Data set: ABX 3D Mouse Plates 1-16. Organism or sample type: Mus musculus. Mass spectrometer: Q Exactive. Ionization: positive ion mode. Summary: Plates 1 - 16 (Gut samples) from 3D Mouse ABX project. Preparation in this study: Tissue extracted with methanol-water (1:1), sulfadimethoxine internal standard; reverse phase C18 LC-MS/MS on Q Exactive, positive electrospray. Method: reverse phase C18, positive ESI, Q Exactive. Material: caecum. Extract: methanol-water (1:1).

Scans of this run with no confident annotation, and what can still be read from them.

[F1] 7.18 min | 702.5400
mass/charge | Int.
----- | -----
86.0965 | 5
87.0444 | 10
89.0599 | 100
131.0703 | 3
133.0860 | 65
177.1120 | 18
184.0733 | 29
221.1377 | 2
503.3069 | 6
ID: C35H76NO12+; most likely C35H72O12 as [M+NH4]+. No structure assigned. Likely class: Organooxygen compounds.
Possible structures for C35H72O12 [M+NH4]+ (probability): CCCCCCCCCCCCCOCCOCCOCCOCCOCCOCCOCCOCCOCCOCCOCCO (0.46); CC(C)CCCCCCCCCCOCCOCCOCCOCCOCCOCCOCCOCCOCCOCCOCCO (0.04); not listed (0.50)
Peak formulas, by exact mass: 87.0444 C4H7O2+; 89.0599 C4H9O2+; 133.0860 C6H13O3+; 177.1120 C8H17O4+; 184.0733 C9H12O4+•; 503.3069 C22H47O12+

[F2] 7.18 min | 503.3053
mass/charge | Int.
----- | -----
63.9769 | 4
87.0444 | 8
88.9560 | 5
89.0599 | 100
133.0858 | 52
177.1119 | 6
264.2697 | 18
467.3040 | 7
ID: [M+H]+ of C22H46O12, probably undecaethylene glycol, OCCOCCOCCOCCOCCOCCOCCOCCOCCOCCOCCO. Likely class: Organooxygen compounds.
Possible structures for C22H46O12 [M+H]+ (probability): undecaethylene glycol, OCCOCCOCCOCCOCCOCCOCCOCCOCCOCCOCCO (0.70); not listed (0.30)
Peak formulas, by exact mass: 87.0444 C4H7O2+; 89.0599 C4H9O2+ (*CCOCCO); 133.0858 C6H13O3+ (*CCOCCOCCO); 177.1119 C8H17O4+ (*CCOCCOCCOCCO)

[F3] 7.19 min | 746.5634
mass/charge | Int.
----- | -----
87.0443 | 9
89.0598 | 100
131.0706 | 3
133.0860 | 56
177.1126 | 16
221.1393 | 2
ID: C37H80NO13+; most likely C37H76O13 as [M+NH4]+. No structure assigned.
Possible structures for C37H76O13 [M+NH4]+ (probability): CCCCCCCCCCCCCOCCOCCOCCOCCOCCOCCOCCOCCOCCOCCOCCOCCO (0.46); CC(C)CCCCCCCCCCOCCOCCOCCOCCOCCOCCOCCOCCOCCOCCOCCOCCO (0.04); not listed (0.50)
Peak formulas, by exact mass: 87.0443 C4H7O2+; 89.0598 C4H9O2+; 133.0860 C6H13O3+; 177.1126 C8H17O4+

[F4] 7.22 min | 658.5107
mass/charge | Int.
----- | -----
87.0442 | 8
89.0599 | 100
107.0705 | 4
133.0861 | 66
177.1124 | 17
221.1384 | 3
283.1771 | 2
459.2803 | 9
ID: C33H72NO11+; most likely C33H68O11 as [M+NH4]+. No structure assigned. Likely class: Organooxygen compounds.
Possible structures for C33H68O11 [M+NH4]+ (probability): C13-Alcohol-10-ethoxylate, CCCCCCCCCCCCCOCCOCCOCCOCCOCCOCCOCCOCCOCCOCCO (0.23); CCCCCCCCCCCC(C)OCCOCCOCCOCCOCCOCCOCCOCCOCCOCCO (0.20); CC(C)CCCCCCCCCCOCCOCCOCCOCCOCCOCCOCCOCCOCCOCCO (0.05); not listed (0.52)
Peak formulas, by exact mass: 87.0442 C4H7O2+; 89.0599 C4H9O2+; 133.0861 C6H13O3+; 177.1124 C8H17O4+; 459.2803 C20H43O11+

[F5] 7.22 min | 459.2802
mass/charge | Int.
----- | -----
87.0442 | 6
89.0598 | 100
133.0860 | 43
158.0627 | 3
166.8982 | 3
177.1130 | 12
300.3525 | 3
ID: Tentatively decaethylene glycol, OCCOCCOCCOCCOCCOCCOCCOCCOCCOCCO (C20H42O11, [M+H]+). Likely class: Organooxygen compounds.
Possible structures for C20H42O11 [M+H]+ (probability): decaethylene glycol, OCCOCCOCCOCCOCCOCCOCCOCCOCCOCCO (0.56); not listed (0.44)
Peak formulas, by exact mass: 87.0442 C4H7O2+; 89.0598 C4H9O2+; 133.0860 C6H13O3+; 177.1130 C8H17O4+

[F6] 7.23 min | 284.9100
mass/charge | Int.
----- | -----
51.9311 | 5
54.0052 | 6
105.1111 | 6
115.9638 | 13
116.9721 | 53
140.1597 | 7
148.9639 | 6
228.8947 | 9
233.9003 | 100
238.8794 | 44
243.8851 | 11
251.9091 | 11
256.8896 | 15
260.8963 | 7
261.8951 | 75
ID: Likely inorganic or metal-containing ion.

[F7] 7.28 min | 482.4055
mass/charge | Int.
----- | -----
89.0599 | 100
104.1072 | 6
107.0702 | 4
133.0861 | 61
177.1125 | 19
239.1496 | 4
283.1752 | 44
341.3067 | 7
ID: C25H56NO7+; most likely C25H52O7 as [M+NH4]+. No structure assigned. Likely class: Organooxygen compounds.
Possible structures for C25H52O7 [M+NH4]+ (probability): CCCCCCCCCCCCCOCCOCCOCCOCCOCCOCCO (0.27); CCCCCCCCCCCC(C)OCCOCCOCCOCCOCCOCCO (in silico) (0.08); not listed (0.65)
Peak formulas, by exact mass: 239.1496 C10H23O6+; 283.1752 C12H27O7+

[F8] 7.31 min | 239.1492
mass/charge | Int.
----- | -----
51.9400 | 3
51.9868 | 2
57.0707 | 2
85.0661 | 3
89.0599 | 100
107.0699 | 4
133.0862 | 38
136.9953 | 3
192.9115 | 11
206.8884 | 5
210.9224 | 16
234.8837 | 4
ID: [M+H]+ of C10H22O6, probably pentaethylene glycol, OCCOCCOCCOCCOCCO. Likely class: Organooxygen compounds.
Possible structures for C10H22O6 [M+H]+ (probability): pentaethylene glycol, OCCOCCOCCOCCOCCO (0.86); not listed (0.14)
Peak formulas, by exact mass: 89.0599 C4H9O2+ (*CCOCCO); 133.0862 C6H13O3+ (*CCOCCOCCO)

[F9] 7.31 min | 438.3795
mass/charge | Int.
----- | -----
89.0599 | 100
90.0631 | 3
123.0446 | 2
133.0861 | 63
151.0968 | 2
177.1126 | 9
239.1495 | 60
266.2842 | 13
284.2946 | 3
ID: C23H52NO6+; most likely C23H48O6 as [M+NH4]+. No structure assigned. Likely class: Organooxygen compounds.
Possible structures for C23H48O6 [M+NH4]+ (probability): 2-[2-[2-[2-(2-tridecoxyethoxy)ethoxy]ethoxy]ethoxy]ethanol, CCCCCCCCCCCCCOCCOCCOCCOCCOCCO (0.13); CCCCCCCCCCCC(C)OCCOCCOCCOCCOCCO (in silico) (0.08); CCCCCCCC(CCCCC)OCCOCCOCCOCCOCCO (0.03); not listed (0.76)
Peak formulas, by exact mass: 239.1495 C10H23O6+

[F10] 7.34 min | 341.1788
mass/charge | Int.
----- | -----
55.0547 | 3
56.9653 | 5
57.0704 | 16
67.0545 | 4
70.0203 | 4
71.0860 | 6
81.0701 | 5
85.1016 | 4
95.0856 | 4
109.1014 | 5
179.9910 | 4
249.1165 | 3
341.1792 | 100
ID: Small ions: 109.1014 C8H13+, 95.0856 C7H11+, 85.1016 C6H13+, 81.0701 C6H9+, 71.0860 C5H11+, 67.0545 C5H7+, 57.0704 C4H9+, 55.0547 C4H7+. No formula scored well. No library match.

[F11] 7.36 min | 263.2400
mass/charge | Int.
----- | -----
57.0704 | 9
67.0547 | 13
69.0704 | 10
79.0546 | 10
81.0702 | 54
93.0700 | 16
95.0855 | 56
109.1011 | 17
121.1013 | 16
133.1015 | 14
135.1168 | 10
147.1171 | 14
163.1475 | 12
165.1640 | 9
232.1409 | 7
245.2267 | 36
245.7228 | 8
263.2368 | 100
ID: Small ions: 57.0704 C4H9+. No formula scored well. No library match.

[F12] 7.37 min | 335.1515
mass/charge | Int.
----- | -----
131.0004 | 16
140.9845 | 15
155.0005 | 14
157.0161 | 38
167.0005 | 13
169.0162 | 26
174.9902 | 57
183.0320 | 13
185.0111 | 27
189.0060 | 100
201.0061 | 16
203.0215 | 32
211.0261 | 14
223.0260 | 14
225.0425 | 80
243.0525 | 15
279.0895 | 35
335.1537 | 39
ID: Reads as nickel adduct ion (NiC16H27N3O+).

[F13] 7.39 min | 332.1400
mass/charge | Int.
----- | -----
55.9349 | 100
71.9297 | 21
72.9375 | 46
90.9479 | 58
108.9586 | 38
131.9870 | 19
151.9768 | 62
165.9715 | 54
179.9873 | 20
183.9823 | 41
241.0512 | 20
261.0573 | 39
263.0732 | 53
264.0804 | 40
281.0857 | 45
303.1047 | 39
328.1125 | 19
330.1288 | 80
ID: Reads as iron adduct ion (FeC14H27N3ONa+).

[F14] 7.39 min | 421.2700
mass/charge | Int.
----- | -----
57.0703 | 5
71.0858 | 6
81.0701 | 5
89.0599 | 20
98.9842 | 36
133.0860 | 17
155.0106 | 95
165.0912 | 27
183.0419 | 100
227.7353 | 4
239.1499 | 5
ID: Best ion formula, uncertain: C21H42O6P+.
Peak formulas, by exact mass: 57.0703 C4H9+; 71.0858 C5H11+; 81.0701 C6H9+; 98.9842 H4O4P+; 155.0106 C3H8O5P+; 165.0912 C10H13O2+; 183.0419 C5H12O5P+

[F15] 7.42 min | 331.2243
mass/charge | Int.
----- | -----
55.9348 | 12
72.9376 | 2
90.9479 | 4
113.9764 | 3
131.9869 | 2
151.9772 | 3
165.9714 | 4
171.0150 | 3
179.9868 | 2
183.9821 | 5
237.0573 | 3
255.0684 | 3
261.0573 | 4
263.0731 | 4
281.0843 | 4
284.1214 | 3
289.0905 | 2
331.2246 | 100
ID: Best ion formula, uncertain: C19H32NaO3+. Another ion of the same compound would help confirm this.

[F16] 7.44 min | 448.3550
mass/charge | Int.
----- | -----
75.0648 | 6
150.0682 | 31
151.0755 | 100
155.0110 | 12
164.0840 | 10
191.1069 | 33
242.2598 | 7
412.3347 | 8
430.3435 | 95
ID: Precursor loses H2O to 430.3435. Formula candidates: C24H51NO4P+ (87% of fragment height); C26H46N3O3+ (81% of fragment height). If right, neutral C24H50NO4P, [M+H]+. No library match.

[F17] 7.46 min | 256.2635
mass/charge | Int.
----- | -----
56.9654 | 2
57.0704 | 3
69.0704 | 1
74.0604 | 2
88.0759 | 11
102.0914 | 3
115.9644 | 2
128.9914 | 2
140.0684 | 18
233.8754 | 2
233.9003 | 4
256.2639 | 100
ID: C16H34NO+; most likely C16H33NO as [M+H]+. No structure assigned.

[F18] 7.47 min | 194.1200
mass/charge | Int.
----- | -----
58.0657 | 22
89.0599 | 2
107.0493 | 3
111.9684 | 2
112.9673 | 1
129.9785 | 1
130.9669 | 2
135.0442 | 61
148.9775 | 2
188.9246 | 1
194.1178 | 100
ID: C11H16NO2+; most likely C11H15NO2 as [M+H]+. No structure assigned.
Possible structures for C11H15NO2 [M+H]+ (probability): Butyl 4-aminobenzoate, CCCCOC(=O)c1ccc(N)cc1 (0.36); pentyl pyridine-4-carboxylate, CCCCCOC(=O)c1ccncc1 (0.04); not listed (0.60)
Peak formulas, by exact mass: 58.0657 C3H8N+; 107.0493 C7H7O+ (C4H9NO lost); 135.0442 C8H7O2+ (C3H9N lost); 194.1178 C11H16NO2+ (precursor)

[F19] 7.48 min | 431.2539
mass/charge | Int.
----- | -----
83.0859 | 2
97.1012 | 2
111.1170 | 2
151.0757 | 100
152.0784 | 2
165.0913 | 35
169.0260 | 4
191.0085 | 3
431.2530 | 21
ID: Best ion formula, uncertain: C24H35N2O5+. A better scan would help confirm this.
Peak formulas, by exact mass: 151.0757 C9H11O2+; 165.0913 C10H13O2+; 431.2530 C24H35N2O5+ (precursor)

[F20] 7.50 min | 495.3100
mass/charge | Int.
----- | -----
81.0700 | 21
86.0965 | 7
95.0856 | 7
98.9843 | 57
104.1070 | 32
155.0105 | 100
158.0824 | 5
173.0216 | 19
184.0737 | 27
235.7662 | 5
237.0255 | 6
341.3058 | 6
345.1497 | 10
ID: Tentatively the lipid LPG O-18:2 (C24H47O8P, [M+H]+).
Peak formulas, by exact mass: 81.0700 C6H9+; 95.0856 C7H11+; 98.9843 H4O4P+; 155.0105 C3H8O5P+; 173.0216 C3H10O6P+; 184.0737 C9H12O4+•; 341.3058 C21H41O3+

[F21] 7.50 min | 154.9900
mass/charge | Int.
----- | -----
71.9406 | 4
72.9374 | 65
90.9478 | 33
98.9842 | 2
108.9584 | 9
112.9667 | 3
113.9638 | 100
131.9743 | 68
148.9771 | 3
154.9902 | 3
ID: Likely inorganic or metal-containing ion.

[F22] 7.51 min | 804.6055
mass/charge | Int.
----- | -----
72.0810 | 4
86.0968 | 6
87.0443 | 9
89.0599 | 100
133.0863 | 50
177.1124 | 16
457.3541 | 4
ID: Small ions: 133.0863 C6H13O3+, 89.0599 C4H9O2+, 87.0443 C4H7O2+, 86.0968 C5H12N+. No formula scored well. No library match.

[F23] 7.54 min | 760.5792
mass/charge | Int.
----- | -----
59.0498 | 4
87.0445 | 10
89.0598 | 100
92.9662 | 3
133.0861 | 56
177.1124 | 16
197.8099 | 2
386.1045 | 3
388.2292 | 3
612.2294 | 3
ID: Tentatively CCCCCCCCCCCCCCOCCOCCOCCOCCOCCOCCOCCOCCOCCOCCOCCOCCO or a related isomer (C38H78O13, [M+NH4]+). Likely class: Organooxygen compounds.
Possible structures for C38H78O13 [M+NH4]+ (probability): CCCCCCCCCCCCCCOCCOCCOCCOCCOCCOCCOCCOCCOCCOCCOCCOCCO (0.65); not listed (0.35)
Peak formulas, by exact mass: 87.0445 C4H7O2+; 89.0598 C4H9O2+; 133.0861 C6H13O3+; 177.1124 C8H17O4+

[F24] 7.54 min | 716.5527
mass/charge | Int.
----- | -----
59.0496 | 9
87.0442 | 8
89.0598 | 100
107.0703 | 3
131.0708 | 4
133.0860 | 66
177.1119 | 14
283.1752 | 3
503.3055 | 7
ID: C36H78NO12+; most likely C36H74O12 as [M+NH4]+. No structure assigned.
Possible structures for C36H74O12 [M+NH4]+ (probability): CCCCCCCCCCCCCCOCCOCCOCCOCCOCCOCCOCCOCCOCCOCCOCCO (0.46); not listed (0.54)
Peak formulas, by exact mass: 59.0496 C3H7O+; 87.0442 C4H7O2+; 89.0598 C4H9O2+; 131.0708 C6H11O3+; 133.0860 C6H13O3+; 177.1119 C8H17O4+; 503.3055 C22H47O12+

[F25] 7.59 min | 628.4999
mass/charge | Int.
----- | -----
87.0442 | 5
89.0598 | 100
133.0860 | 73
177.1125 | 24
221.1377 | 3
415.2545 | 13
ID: Tentatively CCCCCCCCCCCCCCOCCOCCOCCOCCOCCOCCOCCOCCOCCO or a related isomer (C32H66O10, [M+NH4]+). Likely class: Organooxygen compounds.
Possible structures for C32H66O10 [M+NH4]+ (probability): CCCCCCCCCCCCCCOCCOCCOCCOCCOCCOCCOCCOCCOCCO (0.66); not listed (0.34)
Peak formulas, by exact mass: 87.0442 C4H7O2+; 89.0598 C4H9O2+; 133.0860 C6H13O3+; 177.1125 C8H17O4+; 415.2545 C18H39O10+
